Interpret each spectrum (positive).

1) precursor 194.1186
135.0454 100 C8H7O2+ (loss of C3H9N)
107.0531 81
108.0579 11
136.0492 10
130.0751 6
107.9588 6
130.9984 6
135.0034 5
Annotation: Best ion formula, uncertain: C11H16NO2+. This scan alone may not settle the call. (p = 0.90). RT 16 s.

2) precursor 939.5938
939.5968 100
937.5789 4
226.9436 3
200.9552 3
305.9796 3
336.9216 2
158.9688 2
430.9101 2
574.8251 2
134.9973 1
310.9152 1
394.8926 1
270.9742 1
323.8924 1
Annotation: Best ion formula, uncertain: C51H88O13P+. This scan alone may not settle the call. RT 516 s.

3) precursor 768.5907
184.0757 100 C12H10NO+
185.0776 15
226.9506 12
158.9659 6
200.9492 5
430.9164 4
260.9469 3
Annotation: Best ion formula, uncertain: C42H84NNaO7P+. This scan alone may not settle the call. (p = 0.72). RT 509 s.

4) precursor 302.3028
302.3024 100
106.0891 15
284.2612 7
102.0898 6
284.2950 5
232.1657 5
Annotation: The ion is C18H40NO2+. RT 312 s.

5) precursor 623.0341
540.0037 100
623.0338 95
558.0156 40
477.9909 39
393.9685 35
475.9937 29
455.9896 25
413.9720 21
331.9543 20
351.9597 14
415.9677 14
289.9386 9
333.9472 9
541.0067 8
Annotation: Tentative formulas, best first: C22H23O17S2+ (100% of fragment height). RT 474 s.

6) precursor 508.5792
508.5796 100 precursor
184.8939 10
256.2994 9 C17H38N+
284.3330 7 C19H42N+
175.0346 5
Annotation: Best ion formula, uncertain: C35H74N+. Likely class: Organonitrogen compounds. (p = 0.90). RT 512 s.
Structure candidates for C35H73N [M+H]+, most likely first: N-hexadecyl-N-methyloctadecan-1-amine, CCCCCCCCCCCCCCCCCCN(C)CCCCCCCCCCCCCCCC, p=33% | other, p=67%

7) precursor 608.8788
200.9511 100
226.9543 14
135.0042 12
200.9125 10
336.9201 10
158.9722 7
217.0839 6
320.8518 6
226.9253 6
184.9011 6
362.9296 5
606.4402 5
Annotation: Likely inorganic or metal-containing ion. (p = 0.80). RT 539 s.

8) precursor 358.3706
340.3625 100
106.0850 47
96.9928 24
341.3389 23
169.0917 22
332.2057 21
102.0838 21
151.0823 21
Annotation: Precursor loses H2O to 340.3625. RT 367 s.

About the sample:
MS platform: maXis
Sample metadata: method: positive mode LC-MS/MS, maXis; run type: blank
Project: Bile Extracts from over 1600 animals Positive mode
Keywords: Bile Acids, Animals, Bile Salts
